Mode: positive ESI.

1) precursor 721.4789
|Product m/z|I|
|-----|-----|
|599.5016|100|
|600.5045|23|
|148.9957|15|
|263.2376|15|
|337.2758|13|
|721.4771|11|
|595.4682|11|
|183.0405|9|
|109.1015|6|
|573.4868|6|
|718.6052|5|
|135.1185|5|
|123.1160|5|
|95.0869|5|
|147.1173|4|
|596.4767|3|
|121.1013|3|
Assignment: Likely formula C39H71O8P ([M+Na]+, ion C39H71NaO8P+). Confidence 0.86. RT 719 s.
Candidates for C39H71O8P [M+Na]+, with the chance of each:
- CCC=CCC=CCC=CCCCCCCCC(=O)OC(COC(=O)CCCCCCCCCCCCCCC)COP(=O)(O)OCC (0.30)
- CCCCCC=CCCCCCCCC(=O)OCC(COP(=O)(O)OCC)OC(=O)CCCCCCCC=CCC=CCCCCCC (0.05)
- CCC=CCC=CCC=CCCCCCCCCCC(=O)OC(COC(=O)CCCCCCCCCCCCC)COP(=O)(O)OCC (0.04)
- other (0.61)

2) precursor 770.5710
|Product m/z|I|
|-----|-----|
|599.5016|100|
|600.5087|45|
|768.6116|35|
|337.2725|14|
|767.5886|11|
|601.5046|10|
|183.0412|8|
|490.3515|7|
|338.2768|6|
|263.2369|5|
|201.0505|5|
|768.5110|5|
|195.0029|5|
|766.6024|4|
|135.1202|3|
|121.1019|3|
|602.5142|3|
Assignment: Tentative composition C43H81NO8P+. RT 716 s.

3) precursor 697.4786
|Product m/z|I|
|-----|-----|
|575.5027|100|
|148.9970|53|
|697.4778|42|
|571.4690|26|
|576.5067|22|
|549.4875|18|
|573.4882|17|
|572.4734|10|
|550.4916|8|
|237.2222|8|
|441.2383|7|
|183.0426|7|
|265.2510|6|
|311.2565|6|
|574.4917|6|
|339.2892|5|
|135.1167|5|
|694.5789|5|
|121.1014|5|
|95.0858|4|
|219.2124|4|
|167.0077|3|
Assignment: Likely formula C37H71O8P ([M+Na]+, ion C37H71NaO8P+). A better scan would help confirm this. Confidence 0.72. RT 730 s.
Candidates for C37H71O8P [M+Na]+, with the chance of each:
- CCCCCCC=CCCCCCCCC(=O)OC(COC(=O)CCCCCCCCCCCCCCC)COP(=O)(O)OCC (0.29)
- CCCCCCCCC=CCCCCCCCC(=O)OC(COC(=O)CCCCCCCCCCCCC)COP(=O)(O)OCC (0.04)
- other (0.67)

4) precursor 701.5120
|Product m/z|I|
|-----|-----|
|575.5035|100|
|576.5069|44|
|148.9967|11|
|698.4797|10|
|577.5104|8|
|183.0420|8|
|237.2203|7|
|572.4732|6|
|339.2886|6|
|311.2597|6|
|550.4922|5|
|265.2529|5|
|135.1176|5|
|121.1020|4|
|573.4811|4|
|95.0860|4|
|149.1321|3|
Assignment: Likely formula C39H73O8P ([M+H]+, ion C39H74O8P+). Likely class: Glycerophospholipids. Confidence 0.85. RT 733 s.
Candidates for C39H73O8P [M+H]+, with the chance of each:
- CCCCCCC=CCCCCCCCC(=O)OCC(COP(=O)(O)OCC)OC(=O)CCCCCCCC=CCCCCCCCC (0.30)
- CCCCCCCC=CCCCCCCCC(=O)OCC(COP(=O)(O)OCC)OC(=O)CCCCCCCC=CCCCCCCC (0.04)
- CCCCCCC=CCCCCCCCC(=O)OC(COC(=O)CCCCCCCC=CCCCCCCCC)COP(=O)(O)OCC (in silico) (0.03)
- other (0.63)

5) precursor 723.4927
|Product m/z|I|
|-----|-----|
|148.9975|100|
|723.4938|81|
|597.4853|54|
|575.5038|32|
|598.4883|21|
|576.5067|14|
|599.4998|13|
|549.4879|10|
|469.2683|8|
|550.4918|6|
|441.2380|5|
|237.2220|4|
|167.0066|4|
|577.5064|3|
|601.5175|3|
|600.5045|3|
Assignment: Assigned ions: 599.4998 C37H68NaO4+, 469.2683 C23H43NaO6P+, 441.2380 C21H39NaO6P+, 237.2220 C16H29O+, 148.9975 C2H7NaO4P+. Tentatively CCCCCC=CCC=CCCCCCCCC(=O)OCC(COP(=O)(O)OCC)OC(=O)CCCCCCCCCCCCCCC or a related isomer (C39H73O8P, [M+Na]+). Likely class: Glycerophospholipids. Confidence 0.52. RT 733 s.
Candidates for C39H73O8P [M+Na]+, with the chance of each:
- 1-palmitoyl-2-linoleoyl-glycero-3-phosphoethanol, CCCCCC=CCC=CCCCCCCCC(=O)OC(COC(=O)CCCCCCCCCCCCCCC)COP(=O)(O)OCC (0.30)
- CCCCCC=CCC=CCCCCCCCC(=O)OCC(COP(=O)(O)OCC)OC(=O)CCCCCCCCCCCCCCC (0.20)
- CCCCCC=CCC=CCCCCCCCC(=O)OC(COC(=O)C(C)CCCCCCCCCCCCC)COP(=O)(O)OCC (0.04)
- other (0.46)

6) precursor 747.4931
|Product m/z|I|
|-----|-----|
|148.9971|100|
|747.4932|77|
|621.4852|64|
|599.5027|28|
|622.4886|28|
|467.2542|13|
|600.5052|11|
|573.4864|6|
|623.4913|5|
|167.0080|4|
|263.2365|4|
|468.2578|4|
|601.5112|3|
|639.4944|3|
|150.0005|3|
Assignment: Main product ions: 467.2542 C23H41NaO6P+, 263.2365 C18H31O+, 167.0080 C2H9NaO5P+, 148.9971 C2H7NaO4P+. Tentatively CCCCCC=CCC=CCCCCCCCC(=O)OCC(COP(=O)(O)OCC)OC(=O)CCCCCCCC=CCC=CCCCCC or a related isomer (C41H73O8P, [M+Na]+). Likely class: Glycerophospholipids. Confidence 0.52. RT 711 s.
Candidates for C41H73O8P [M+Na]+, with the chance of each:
- CCCCCC=CCC=CCCCCCCCC(=O)OCC(COP(=O)(O)OCC)OC(=O)CCCCCCCC=CCC=CCCCCC (0.52)
- CCCC=CCC=CCCCCCCCC(=O)OCC(COP(=O)(O)OCC)OC(=O)CCCCCCCCCC=CCC=CCCCCC (0.07)
- CCCCC=CCC=CCCCCCCCC(=O)OCC(COP(=O)(O)OCC)OC(=O)CCCCCCCC=CCC=CCCCCCC (0.03)
- other (0.38)

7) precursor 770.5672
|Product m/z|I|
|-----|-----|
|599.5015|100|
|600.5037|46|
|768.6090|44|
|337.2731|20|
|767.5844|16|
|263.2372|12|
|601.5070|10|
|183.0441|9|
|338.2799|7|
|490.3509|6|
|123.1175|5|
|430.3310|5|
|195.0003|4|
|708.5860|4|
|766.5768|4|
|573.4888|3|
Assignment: Fragments: 337.2731 C21H37O3+, 263.2372 C18H31O+, 183.0441 C12H7O2+. Tentative composition C43H81NO8P+. RT 718 s.

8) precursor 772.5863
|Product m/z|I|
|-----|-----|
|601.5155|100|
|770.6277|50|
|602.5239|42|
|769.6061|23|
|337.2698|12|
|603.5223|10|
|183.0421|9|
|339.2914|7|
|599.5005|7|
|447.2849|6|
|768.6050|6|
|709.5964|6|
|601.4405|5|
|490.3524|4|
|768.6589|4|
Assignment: Tentative composition C43H83NO8P+. This spectrum alone may not be enough to confirm it. RT 751 s.

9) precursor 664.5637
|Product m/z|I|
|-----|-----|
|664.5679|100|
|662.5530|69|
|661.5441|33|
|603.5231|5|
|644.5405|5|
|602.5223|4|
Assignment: Likely inorganic or metal-containing ion. Confidence 0.65. RT 740 s.

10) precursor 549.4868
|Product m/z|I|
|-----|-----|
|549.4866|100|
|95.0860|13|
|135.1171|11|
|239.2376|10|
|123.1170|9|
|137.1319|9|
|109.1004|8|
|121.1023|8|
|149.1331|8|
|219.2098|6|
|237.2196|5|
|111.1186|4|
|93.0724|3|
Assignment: Likely formula C35H66O5 ([M+H-H2O]+, ion C35H65O4+). Confidence 0.89. RT 730 s.

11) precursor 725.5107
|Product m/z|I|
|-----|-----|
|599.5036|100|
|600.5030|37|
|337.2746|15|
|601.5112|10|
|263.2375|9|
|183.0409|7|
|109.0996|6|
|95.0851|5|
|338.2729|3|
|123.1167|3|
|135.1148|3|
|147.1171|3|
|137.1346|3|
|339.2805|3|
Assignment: Likely formula C41H73O8P ([M+H]+, ion C41H74O8P+). Confidence 0.97. RT 721 s.
Candidates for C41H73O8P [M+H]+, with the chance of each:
- CCCCCC=CCC=CCCCCCCCC(=O)OCC(COP(=O)(O)OCC)OC(=O)CCCCCCCC=CCC=CCCCCC (0.30)
- CCC=CCC=CCC=CCCCCCCCCCC(=O)OC(COC(=O)CCCCCCCC=CCCCCCC)COP(=O)(O)OCC (0.09)
- other (0.61)

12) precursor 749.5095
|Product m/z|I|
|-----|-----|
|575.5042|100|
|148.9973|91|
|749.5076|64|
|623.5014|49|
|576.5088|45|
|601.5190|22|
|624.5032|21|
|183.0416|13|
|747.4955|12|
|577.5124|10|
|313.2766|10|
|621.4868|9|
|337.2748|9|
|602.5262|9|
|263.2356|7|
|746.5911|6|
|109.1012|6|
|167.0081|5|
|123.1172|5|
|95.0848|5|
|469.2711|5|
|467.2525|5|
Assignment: Likely formula C41H75O8P ([M+Na]+, ion C41H75NaO8P+). A better scan would help confirm this. Confidence 0.85. RT 741 s.
Candidates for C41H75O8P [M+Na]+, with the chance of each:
- CCCCCC=CCC=CCCCCCCCC(=O)OC(COC(=O)CCCCCCCC=CCCCCCCCC)COP(=O)(O)OCC (0.30)
- CCCCCC=CCC=CCC=CCCCCCCC(=O)OC(COC(=O)CCCCCCCCCCCCCCC)COP(=O)(O)OCC (0.07)
- other (0.63)

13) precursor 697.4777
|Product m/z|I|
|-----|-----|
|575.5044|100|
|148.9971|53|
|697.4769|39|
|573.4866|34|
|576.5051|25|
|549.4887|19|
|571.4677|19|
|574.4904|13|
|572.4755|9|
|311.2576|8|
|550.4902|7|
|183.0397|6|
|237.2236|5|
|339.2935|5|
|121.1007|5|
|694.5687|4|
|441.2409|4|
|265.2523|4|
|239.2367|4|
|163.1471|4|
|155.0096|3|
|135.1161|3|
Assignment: Likely formula C37H71O8P ([M+Na]+, ion C37H71NaO8P+). RT 729 s.

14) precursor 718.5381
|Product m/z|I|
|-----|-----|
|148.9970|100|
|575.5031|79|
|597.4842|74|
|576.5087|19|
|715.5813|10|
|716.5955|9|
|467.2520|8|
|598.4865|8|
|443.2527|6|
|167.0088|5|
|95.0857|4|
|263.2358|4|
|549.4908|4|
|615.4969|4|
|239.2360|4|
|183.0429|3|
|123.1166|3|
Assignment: Assigned ions: 597.4842 C32H70O7P+, 575.5031 C37H67O4+. Ion formula C39H77NO8P+; adduct and structure open. Likely class: Glycerophospholipids. Confidence 0.93. RT 744 s.

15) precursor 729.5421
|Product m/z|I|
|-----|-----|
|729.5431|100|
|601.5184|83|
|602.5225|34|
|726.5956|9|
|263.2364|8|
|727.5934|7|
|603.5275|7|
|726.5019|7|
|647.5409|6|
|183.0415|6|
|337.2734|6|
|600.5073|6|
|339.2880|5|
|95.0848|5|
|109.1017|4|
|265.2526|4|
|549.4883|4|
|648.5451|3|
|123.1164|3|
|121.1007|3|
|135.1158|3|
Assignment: Likely CCCCCC=CCC=CCCCCCCCC(=O)OC(COC(=O)CCCCCCCCCCCCCCCCC)COP(=O)(O)OCC or a close isomer (C41H77O8P, [M+H]+). This ion alone may not settle the call. Confidence 0.74. RT 739 s.

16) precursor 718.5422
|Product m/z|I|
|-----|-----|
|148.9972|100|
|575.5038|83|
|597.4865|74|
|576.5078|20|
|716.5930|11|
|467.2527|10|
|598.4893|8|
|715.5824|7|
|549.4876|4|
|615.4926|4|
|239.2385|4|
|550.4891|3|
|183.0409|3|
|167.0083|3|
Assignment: Ion formula C39H77NO8P+; adduct and structure open. Confidence 0.93. RT 742 s.

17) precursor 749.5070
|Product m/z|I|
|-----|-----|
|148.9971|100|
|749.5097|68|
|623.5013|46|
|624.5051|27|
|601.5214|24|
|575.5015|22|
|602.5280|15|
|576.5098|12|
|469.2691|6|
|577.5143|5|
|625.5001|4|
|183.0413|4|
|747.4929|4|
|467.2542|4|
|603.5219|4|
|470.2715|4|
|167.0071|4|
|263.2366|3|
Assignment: Likely formula C41H75O8P ([M+Na]+, ion C41H75NaO8P+). Confidence 0.93. RT 755 s.
Candidates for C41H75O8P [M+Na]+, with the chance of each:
- CCCCCC=CCC=CCCCCCCCC(=O)OC(COC(=O)CCCCCCCC=CCCCCCCCC)COP(=O)(O)OCC (0.30)
- CCCCCC=CCC=CCC=CCCCCCCC(=O)OC(COC(=O)CCCCCCCCCCCCCCC)COP(=O)(O)OCC (0.09)
- other (0.61)

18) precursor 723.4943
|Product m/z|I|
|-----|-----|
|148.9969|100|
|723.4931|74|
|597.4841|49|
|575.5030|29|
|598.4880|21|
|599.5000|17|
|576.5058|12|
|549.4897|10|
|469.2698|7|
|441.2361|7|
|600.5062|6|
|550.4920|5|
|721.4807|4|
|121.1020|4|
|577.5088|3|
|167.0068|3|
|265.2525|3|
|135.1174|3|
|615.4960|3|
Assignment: Assigned ions: 599.5000 C37H68NaO4+, 148.9969 C2H7NaO4P+. Tentatively CCCCCC=CCC=CCCCCCCCC(=O)OCC(COP(=O)(O)OCC)OC(=O)CCCCCCCCCCCCCCC or a related isomer (C39H73O8P, [M+Na]+). Confidence 0.52. RT 731 s.
Candidates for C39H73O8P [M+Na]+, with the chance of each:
- 1-palmitoyl-2-linoleoyl-glycero-3-phosphoethanol, CCCCCC=CCC=CCCCCCCCC(=O)OC(COC(=O)CCCCCCCCCCCCCCC)COP(=O)(O)OCC (0.30)
- CCCCCC=CCC=CCCCCCCCC(=O)OCC(COP(=O)(O)OCC)OC(=O)CCCCCCCCCCCCCCC (0.20)
- CCCCCC=CCC=CCCCCCCCC(=O)OC(COC(=O)C(C)CCCCCCCCCCCCC)COP(=O)(O)OCC (0.04)
- other (0.46)

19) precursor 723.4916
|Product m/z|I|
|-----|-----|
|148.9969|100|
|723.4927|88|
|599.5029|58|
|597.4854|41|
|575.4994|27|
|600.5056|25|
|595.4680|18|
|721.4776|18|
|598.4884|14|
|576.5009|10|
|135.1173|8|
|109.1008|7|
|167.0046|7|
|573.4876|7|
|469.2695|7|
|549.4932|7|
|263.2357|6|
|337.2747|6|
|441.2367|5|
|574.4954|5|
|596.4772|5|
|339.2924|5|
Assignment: Tentatively CCCCCC=CCC=CCCCCCCCC(=O)OCC(COP(=O)(O)OCC)OC(=O)CCCCCCCCCCCCCCC or a related isomer (C39H73O8P, [M+Na]+). Confidence 0.52. RT 728 s.
Candidates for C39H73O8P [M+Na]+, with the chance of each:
- 1-palmitoyl-2-linoleoyl-glycero-3-phosphoethanol, CCCCCC=CCC=CCCCCCCCC(=O)OC(COC(=O)CCCCCCCCCCCCCCC)COP(=O)(O)OCC (0.30)
- CCCCCC=CCC=CCCCCCCCC(=O)OCC(COP(=O)(O)OCC)OC(=O)CCCCCCCCCCCCCCC (0.20)
- CCCCCC=CCC=CCCCCCCCC(=O)OC(COC(=O)C(C)CCCCCCCCCCCCC)COP(=O)(O)OCC (0.04)
- other (0.46)

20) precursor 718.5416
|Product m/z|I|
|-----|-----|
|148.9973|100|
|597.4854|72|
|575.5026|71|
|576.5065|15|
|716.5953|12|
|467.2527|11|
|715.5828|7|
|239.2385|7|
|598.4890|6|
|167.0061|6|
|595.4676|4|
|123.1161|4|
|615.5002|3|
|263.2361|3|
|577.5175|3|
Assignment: Peaks explained: 597.4854 C32H70O7P+, 575.5026 C37H67O4+. Ion formula C39H77NO8P+; adduct and structure open. Confidence 0.93. RT 746 s.

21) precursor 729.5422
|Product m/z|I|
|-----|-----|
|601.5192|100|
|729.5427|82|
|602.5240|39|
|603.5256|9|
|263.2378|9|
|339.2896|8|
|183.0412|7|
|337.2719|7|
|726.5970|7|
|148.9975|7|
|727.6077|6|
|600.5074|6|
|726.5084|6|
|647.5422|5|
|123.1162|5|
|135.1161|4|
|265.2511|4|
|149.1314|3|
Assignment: Tentatively CCCCCC=CCC=CCCCCCCCC(=O)OC(COC(=O)CCCCCCCCCCCCCCCCC)COP(=O)(O)OCC or a related isomer (C41H77O8P, [M+H]+). This ion alone may not settle the call. Confidence 0.68. RT 741 s.

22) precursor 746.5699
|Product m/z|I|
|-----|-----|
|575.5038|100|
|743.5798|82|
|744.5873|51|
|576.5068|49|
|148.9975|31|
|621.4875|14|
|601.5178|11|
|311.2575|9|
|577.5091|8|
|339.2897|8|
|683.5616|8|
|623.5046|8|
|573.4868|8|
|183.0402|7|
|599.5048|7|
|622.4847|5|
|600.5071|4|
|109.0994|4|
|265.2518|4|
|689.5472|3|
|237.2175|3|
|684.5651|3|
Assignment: Tentative composition C41H81NO8P+. RT 733 s.

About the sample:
Source given for the study: food metagenome
Mass spectrometer: maXis
Material: avocado
Method: dilution 1x
Dataset: GFOP - subsets - Qemistree
